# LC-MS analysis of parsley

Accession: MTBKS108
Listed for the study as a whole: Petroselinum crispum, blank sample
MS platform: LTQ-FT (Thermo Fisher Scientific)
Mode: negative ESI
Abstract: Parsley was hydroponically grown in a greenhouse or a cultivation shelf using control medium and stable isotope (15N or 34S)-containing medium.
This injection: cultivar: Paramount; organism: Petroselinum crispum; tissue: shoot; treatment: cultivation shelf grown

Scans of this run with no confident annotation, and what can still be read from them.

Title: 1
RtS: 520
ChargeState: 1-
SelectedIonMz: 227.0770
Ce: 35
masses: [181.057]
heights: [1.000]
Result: Tentative composition C7H15O8-. A better scan would help confirm this. Some main peaks are unassigned, so the spectrum may be mixed.

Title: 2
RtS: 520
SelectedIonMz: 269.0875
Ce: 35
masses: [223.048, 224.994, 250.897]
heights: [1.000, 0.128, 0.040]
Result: Tentative composition C9H17O9-. A better scan would help confirm this. Some main peaks are unassigned, so the spectrum may be mixed.

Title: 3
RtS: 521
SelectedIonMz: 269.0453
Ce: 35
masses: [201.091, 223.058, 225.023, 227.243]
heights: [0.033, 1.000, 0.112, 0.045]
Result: Ion formula C15H9O5-; adduct and structure open. A better scan would help confirm this. Some main peaks are unassigned, so the spectrum may be mixed. The spectrum may be mixed.

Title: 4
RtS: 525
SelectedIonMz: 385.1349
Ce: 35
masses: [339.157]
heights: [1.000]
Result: Tentative composition C14H25O12-. A better scan would help confirm this. Some main peaks are unassigned, so the spectrum may be mixed.

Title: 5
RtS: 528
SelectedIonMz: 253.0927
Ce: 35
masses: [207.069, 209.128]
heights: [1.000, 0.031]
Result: Tentative composition C9H17O8-. A better scan would help confirm this. Some main peaks are unassigned, so the spectrum may be mixed.

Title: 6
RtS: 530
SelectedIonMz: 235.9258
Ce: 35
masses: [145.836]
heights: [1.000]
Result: Reads as inorganic or metal-containing ion. (p = 0.65)

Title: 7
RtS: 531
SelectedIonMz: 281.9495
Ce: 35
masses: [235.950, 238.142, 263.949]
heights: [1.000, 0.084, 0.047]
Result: Reads as inorganic or metal-containing ion. (p = 0.65)

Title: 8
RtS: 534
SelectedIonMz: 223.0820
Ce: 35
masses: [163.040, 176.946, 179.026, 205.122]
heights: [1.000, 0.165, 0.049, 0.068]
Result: Tentative composition C8H15O7-. A better scan would help confirm this. Some main peaks are unassigned, so the spectrum may be mixed. The spectrum may be mixed.

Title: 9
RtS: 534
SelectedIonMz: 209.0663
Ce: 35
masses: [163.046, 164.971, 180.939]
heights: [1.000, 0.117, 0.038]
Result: Tentative composition C7H13O7-. A better scan would help confirm this. Some main peaks are unassigned, so the spectrum may be mixed.

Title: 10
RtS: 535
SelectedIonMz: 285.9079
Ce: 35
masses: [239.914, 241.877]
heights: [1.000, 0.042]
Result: Reads as inorganic or metal-containing ion. (p = 0.65)

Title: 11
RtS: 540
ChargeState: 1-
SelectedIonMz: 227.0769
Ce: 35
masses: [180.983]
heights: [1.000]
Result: Tentative composition C7H15O8-. A better scan would help confirm this. Some main peaks are unassigned, so the spectrum may be mixed.

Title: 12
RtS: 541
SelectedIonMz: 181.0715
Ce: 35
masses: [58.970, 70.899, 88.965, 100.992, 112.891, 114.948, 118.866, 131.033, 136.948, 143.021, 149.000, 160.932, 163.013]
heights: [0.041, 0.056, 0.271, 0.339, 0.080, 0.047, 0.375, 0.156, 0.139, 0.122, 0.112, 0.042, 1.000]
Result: Tentative composition C6H13O6-. A better scan would help confirm this. Some main peaks are unassigned, so the spectrum may be mixed. The spectrum may be mixed.

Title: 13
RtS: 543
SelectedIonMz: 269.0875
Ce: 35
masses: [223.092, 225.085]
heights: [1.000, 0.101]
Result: Tentative composition C9H17O9-. This ion alone may not settle the call. Some main peaks are unassigned, so the spectrum may be mixed.

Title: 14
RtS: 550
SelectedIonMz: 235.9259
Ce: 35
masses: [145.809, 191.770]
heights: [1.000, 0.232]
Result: Reads as inorganic or metal-containing ion. (p = 0.65)

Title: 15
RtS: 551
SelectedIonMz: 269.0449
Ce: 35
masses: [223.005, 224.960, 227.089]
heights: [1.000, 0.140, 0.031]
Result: Tentative composition C15H9O5-. A better scan would help confirm this. The spectrum may be mixed.

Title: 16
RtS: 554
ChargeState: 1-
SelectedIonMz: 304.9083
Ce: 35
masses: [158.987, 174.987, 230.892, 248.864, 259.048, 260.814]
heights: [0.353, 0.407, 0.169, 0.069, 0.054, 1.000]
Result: Reads as inorganic or metal-containing ion. (p = 0.65)

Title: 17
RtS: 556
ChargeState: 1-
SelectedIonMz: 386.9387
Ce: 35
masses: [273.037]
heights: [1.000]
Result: Reads as inorganic or metal-containing ion. A better scan would help confirm this. (p = 0.78)

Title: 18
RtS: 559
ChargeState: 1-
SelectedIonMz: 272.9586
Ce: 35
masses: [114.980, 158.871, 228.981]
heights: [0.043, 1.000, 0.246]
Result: Reads as inorganic or metal-containing ion. (p = 0.80)

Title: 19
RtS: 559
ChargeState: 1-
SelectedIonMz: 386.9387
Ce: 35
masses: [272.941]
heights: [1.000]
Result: Reads as inorganic or metal-containing ion. A better scan would help confirm this. (p = 0.78)

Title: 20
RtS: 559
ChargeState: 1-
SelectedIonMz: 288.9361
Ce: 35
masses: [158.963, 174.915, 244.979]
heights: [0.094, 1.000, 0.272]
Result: Reads as inorganic or metal-containing ion. (p = 0.65)

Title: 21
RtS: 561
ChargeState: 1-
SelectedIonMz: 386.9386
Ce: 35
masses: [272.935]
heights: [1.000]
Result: Reads as inorganic or metal-containing ion. A better scan would help confirm this. (p = 0.78)

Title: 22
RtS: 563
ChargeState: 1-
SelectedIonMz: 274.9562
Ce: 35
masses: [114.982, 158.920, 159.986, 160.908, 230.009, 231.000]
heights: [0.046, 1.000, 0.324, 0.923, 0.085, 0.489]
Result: Reads as inorganic or metal-containing ion. (p = 0.80)
